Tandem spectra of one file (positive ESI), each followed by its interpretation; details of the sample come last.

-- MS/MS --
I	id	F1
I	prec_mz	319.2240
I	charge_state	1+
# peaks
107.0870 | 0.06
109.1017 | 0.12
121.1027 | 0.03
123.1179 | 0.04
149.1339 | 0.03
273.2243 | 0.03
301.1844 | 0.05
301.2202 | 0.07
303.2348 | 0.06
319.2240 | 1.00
The ion is C18H32NaO3+. This ion alone may not settle the call. Eluted at 5.3 min.

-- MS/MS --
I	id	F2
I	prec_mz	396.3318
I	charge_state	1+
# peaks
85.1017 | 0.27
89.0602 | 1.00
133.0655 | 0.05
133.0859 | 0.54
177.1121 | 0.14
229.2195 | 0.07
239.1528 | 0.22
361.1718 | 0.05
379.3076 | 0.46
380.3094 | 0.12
Peaks explained: 133.0859 C6H13O3+, 89.0602 C4H9O2+. [M+NH4]+ of C20H42O6; a weak lead is 2-[2-[2-[2-(2-decoxyethoxy)ethoxy]ethoxy]ethoxy]ethanol, CCCCCCCCCCOCCOCCOCCOCCOCCO or something close to it. Likely class: Organooxygen compounds. Eluted at 5.3 min.
Chance of each structure for C20H42O6 [M+NH4]+: 2-[2-[2-[2-(2-decoxyethoxy)ethoxy]ethoxy]ethoxy]ethanol, CCCCCCCCCCOCCOCCOCCOCCOCCO: 50%; CCCCC(C)CCCCOCCOCCOCCOCCOCCO: 6%; CCCCCCC(C)CCOCCOCCOCCOCCOCCO: 5%; CC(C)CCCCCCCOCCOCCOCCOCCOCCO: 4%; CCCCCC(C)CCCOCCOCCOCCOCCOCCO: 4%; not listed: 31%

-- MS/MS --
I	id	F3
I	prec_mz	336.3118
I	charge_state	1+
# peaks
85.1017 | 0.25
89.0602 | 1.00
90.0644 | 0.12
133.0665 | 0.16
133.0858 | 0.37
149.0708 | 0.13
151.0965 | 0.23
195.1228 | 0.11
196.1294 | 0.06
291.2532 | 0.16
Fragment formulas: 151.0965 C6H15O4+, 85.1017 C6H13+. Likely Triethylene Glycol Monododecyl Ether, CCCCCCCCCCCCOCCOCCOCCO or a close isomer (C18H38O4, [M+NH4]+). Eluted at 5.3 min.
Chance of each structure for C18H38O4 [M+NH4]+: Triethylene Glycol Monododecyl Ether, CCCCCCCCCCCCOCCOCCOCCO: 30%; not listed: 70%

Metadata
Organism: Homo sapiens
Instrument: Q Exactive
Preparation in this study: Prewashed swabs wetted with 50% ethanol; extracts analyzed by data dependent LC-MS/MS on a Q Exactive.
Material: skin and surface swab
Extract: 50% ethanol swab
Project: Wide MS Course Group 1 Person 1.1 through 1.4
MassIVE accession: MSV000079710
